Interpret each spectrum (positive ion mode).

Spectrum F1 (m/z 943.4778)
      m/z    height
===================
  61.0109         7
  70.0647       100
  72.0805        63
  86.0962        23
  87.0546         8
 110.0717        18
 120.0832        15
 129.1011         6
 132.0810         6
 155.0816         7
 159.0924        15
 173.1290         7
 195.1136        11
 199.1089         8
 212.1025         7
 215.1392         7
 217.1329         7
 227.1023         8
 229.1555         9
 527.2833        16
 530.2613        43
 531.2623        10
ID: Low-mass fragments fit 173.1290 C8H17N2O2+, 159.0924 C10H11N2+, 155.0816 C7H11N2O2+, 132.0810 C9H10N+, 110.0717 C5H8N3+, 86.0962 C5H12N+, 72.0805 C4H10N+, 70.0647 C4H8N+. Often a marker: 159.0924 (tryptophan immonium), 110.0717 (histidine immonium), 86.0962 (leucine or isoleucine immonium); isomers are possible. No confident formula. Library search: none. Eluted at 10.0 min.

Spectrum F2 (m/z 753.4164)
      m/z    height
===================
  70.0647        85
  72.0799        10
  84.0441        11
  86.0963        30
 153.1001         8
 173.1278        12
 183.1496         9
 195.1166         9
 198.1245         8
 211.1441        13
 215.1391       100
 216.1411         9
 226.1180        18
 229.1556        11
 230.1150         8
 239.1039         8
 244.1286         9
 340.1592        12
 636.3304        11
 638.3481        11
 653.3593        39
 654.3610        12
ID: Low-mass fragments fit 86.0963 C5H12N+, 84.0441 C4H6NO+, 70.0647 C4H8N+. Often a marker: 86.0963 (leucine or isoleucine immonium), 70.0647 (proline immonium); isomers are possible. No confident formula. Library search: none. Eluted at 9.5 min.

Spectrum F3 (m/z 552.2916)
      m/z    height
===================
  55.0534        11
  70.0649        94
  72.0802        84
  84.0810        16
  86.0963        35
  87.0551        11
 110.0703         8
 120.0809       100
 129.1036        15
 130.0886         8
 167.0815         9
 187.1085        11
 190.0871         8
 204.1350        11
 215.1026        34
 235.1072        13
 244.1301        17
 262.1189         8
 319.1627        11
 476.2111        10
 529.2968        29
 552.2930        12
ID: Low-mass fragments fit 167.0815 C8H11N2O2+, 120.0809 C8H10N+, 87.0551 C3H7N2O+, 86.0963 C5H12N+, 84.0810 C5H10N+, 70.0649 C4H8N+. Often a marker: 120.0809 (phenylalanine immonium), 86.0963 (leucine or isoleucine immonium), 84.0810 (lysine or pipecolate immonium); isomers are possible. No confident formula. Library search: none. Eluted at 8.4 min.

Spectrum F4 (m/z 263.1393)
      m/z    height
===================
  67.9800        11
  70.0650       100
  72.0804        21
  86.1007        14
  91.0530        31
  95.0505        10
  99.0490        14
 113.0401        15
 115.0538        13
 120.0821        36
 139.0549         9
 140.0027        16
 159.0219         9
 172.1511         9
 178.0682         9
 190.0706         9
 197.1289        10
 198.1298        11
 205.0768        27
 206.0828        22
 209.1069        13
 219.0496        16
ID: C14H19N2O3+; most likely C14H18N2O3 as [M+H]+. No structure assigned. Eluted at 9.0 min.

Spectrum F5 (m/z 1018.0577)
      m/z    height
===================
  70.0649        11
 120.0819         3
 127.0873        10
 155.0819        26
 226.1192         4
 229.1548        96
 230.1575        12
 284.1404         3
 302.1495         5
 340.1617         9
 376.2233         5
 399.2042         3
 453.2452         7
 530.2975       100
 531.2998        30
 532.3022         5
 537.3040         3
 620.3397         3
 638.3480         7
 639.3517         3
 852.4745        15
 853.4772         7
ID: Low-mass fragments fit 155.0819 C7H11N2O2+, 127.0873 C6H11N2O+, 70.0649 C4H8N+. No confident formula. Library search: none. Eluted at 9.3 min.

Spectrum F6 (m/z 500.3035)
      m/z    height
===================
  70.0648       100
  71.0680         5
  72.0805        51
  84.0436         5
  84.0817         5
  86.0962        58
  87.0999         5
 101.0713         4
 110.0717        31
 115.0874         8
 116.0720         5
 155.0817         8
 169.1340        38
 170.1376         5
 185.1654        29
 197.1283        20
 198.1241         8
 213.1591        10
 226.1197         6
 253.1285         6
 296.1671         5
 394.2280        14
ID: Low-mass fragments fit 169.1340 C9H17N2O+, 155.0817 C7H11N2O2+, 115.0874 C5H11N2O+, 110.0717 C5H8N3+, 86.0962 C5H12N+, 72.0805 C4H10N+, 70.0648 C4H8N+. Often a marker: 110.0717 (histidine immonium), 86.0962 (leucine or isoleucine immonium), 70.0648 (proline immonium); isomers are possible. No confident formula. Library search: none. Eluted at 8.8 min.

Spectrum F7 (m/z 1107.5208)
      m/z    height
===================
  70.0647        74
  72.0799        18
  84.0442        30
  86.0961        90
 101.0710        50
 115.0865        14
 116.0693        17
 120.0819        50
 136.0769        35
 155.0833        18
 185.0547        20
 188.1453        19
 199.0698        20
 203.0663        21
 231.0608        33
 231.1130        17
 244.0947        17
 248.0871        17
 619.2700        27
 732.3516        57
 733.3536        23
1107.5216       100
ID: Low-mass fragments fit 115.0865 C5H11N2O+, 101.0710 C4H9N2O+, 86.0961 C5H12N+, 84.0442 C4H6NO+, 70.0647 C4H8N+. Often a marker: 86.0961 (leucine or isoleucine immonium), 84.0442 (glutamate or glutamine fragment), 70.0647 (proline immonium); isomers are possible. No confident formula. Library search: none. Eluted at 9.7 min.

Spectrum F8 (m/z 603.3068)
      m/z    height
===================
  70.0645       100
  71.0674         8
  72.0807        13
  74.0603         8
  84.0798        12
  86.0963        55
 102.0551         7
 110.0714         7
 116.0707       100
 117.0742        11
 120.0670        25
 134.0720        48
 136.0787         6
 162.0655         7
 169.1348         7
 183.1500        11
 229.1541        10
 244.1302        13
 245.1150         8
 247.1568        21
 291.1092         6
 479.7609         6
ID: Low-mass fragments fit 116.0707 C5H10NO2+, 110.0714 C5H8N3+, 102.0551 C4H8NO2+, 86.0963 C5H12N+, 74.0603 C3H8NO+, 72.0807 C4H10N+. Often a marker: 86.0963 (leucine or isoleucine immonium); isomers are possible. No confident formula. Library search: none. Eluted at 9.9 min.

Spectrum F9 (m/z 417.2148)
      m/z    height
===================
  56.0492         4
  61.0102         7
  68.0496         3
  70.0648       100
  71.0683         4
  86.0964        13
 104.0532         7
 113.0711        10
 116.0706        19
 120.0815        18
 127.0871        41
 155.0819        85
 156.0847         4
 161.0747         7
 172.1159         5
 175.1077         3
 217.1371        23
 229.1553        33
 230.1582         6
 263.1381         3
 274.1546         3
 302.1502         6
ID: C21H29N4O5+; most likely C21H28N4O5 as [M+H]+. No structure assigned. Estimated probability 0.90. Eluted at 8.0 min.
Assigned peaks: 70.0648 = C4H8N+; 86.0964 = C5H12N+; 113.0711 = C5H9N2O+; 116.0706 = C5H10NO2+; 120.0815 = C8H10N+; 127.0871 = C6H11N2O+; 155.0819 = C7H11N2O2+; 229.1553 = C11H21N2O3+; 302.1502 = C16H20N3O3+
Chance of each structure for C21H28N4O5 [M+H]+: NCC(=O)N1CCCC1C(=O)NC(Cc1ccccc1)C(=O)N1CCCC1C(=O)O (in silico) 0.19; something else 0.81

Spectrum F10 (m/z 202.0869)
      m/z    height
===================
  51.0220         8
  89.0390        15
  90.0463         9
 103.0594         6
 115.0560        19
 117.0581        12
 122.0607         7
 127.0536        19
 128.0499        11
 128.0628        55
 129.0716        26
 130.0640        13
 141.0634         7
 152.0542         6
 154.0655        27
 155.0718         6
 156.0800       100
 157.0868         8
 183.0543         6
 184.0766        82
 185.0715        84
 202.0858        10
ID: Mass differences fit H2O to 184.0766. Low-mass fragments fit 128.0499 C9H6N+, 122.0607 C7H8NO+, 89.0390 C7H5+. No confident formula. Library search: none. Eluted at 7.7 min.

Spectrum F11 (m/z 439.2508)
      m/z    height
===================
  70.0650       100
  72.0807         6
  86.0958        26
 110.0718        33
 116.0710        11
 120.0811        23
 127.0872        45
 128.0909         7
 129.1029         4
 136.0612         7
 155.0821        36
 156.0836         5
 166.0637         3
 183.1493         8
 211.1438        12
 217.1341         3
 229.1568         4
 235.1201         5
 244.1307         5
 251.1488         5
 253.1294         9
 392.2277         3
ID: Low-mass fragments fit 155.0821 C7H11N2O2+, 127.0872 C6H11N2O+, 120.0811 C8H10N+, 116.0710 C5H10NO2+, 72.0807 C4H10N+, 70.0650 C4H8N+. Often a marker: 120.0811 (phenylalanine immonium), 70.0650 (proline immonium); isomers are possible. No confident formula. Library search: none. Eluted at 9.1 min.

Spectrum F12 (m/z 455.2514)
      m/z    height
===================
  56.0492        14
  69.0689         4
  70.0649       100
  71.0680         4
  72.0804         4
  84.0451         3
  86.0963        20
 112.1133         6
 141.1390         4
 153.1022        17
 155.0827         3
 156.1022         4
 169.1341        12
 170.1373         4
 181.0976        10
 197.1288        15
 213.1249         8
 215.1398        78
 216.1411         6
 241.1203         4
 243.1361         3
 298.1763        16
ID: C21H35N4O7+; most likely C21H34N4O7 as [M+H]+. No structure assigned. Estimated probability 0.80. Eluted at 8.2 min.
Assigned peaks: 56.0492 = C3H6N+; 70.0649 = C4H8N+; 72.0804 = C4H10N+; 86.0963 = C5H12N+; 153.1022 = C8H13N2O+; 156.1022 = C8H14NO2+; 169.1341 = C9H17N2O+; 181.0976 = C9H13N2O2+; 197.1288 = C10H17N2O2+; 215.1398 = C10H19N2O3+; 298.1763 = C14H24N3O4+

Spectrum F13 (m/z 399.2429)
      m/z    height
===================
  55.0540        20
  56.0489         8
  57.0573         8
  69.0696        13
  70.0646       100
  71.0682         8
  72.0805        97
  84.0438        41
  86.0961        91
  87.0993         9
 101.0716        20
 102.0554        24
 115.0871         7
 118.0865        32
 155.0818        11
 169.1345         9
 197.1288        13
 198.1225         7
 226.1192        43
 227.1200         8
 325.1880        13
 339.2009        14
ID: Low-mass fragments fit 155.0818 C7H11N2O2+, 118.0865 C5H12NO2+, 115.0871 C5H11N2O+, 102.0554 C4H8NO2+, 101.0716 C4H9N2O+, 86.0961 C5H12N+, 72.0805 C4H10N+, 70.0646 C4H8N+, 69.0696 C5H9+, 56.0489 C3H6N+, 55.0540 C4H7+. Often a marker: 86.0961 (leucine or isoleucine immonium), 70.0646 (proline immonium); isomers are possible. Ranked ion formulas (unconfirmed): C19H35N4O3S+ (score 0.11, explains 81%). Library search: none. Eluted at 9.3 min.

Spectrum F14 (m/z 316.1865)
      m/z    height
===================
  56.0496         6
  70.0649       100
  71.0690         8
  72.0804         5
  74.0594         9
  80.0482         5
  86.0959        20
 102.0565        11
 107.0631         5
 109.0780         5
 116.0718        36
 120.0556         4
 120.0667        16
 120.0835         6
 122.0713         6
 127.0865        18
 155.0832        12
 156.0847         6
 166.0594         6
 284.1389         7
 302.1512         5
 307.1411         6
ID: The ion is C14H26N3O5+. This scan alone may not settle the call. Estimated probability 0.93. Eluted at 8.8 min.
Assigned peaks: 56.0496 = C3H6N+; 70.0649 = C4H8N+; 72.0804 = C4H10N+; 74.0594 = C3H8NO+; 86.0959 = C5H12N+; 116.0718 = C5H10NO2+; 120.0556 = C6H6N3+; 122.0713 = C6H8N3+; 127.0865 = C6H11N2O+
Chance of each structure for C14H25N3O5 [M+H]+: Pro-Thr-Val, CC(C)C(NC(=O)C(NC(=O)C1CCCN1)C(C)O)C(=O)O 0.16; Pro-Ile-Ser, CCC(C)C(NC(=O)C1CCCN1)C(=O)NC(CO)C(=O)O 0.07; Pro-Ser-Ile, CCC(C)C(NC(=O)C(CO)NC(=O)C1CCCN1)C(=O)O 0.05; something else 0.72

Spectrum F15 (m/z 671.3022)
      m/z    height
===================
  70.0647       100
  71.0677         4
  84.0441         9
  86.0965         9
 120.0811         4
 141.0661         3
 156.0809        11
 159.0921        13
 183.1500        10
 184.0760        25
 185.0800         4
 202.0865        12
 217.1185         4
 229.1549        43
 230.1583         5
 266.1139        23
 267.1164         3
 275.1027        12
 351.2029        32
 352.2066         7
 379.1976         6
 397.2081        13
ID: Low-mass fragments fit 159.0921 C10H11N2+, 156.0809 C11H10N+, 86.0965 C5H12N+, 84.0441 C4H6NO+, 70.0647 C4H8N+. Often a marker: 70.0647 (proline immonium); isomers are possible. No confident formula. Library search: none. Eluted at 7.8 min.

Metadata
Organism: Pseudomonas aeruginosa
Acquired on: timsTOF Pro
Preparation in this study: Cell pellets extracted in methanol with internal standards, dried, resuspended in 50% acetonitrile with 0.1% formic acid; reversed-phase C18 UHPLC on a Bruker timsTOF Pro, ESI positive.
Sample: strain: isolate ESP027; extract: methanol; material: bacterial cell pellet; method: reversed-phase C18 LC-MS, ESI positive, timsTOF Pro; time: grown to OD600 about 2; medium: LB medium
Title: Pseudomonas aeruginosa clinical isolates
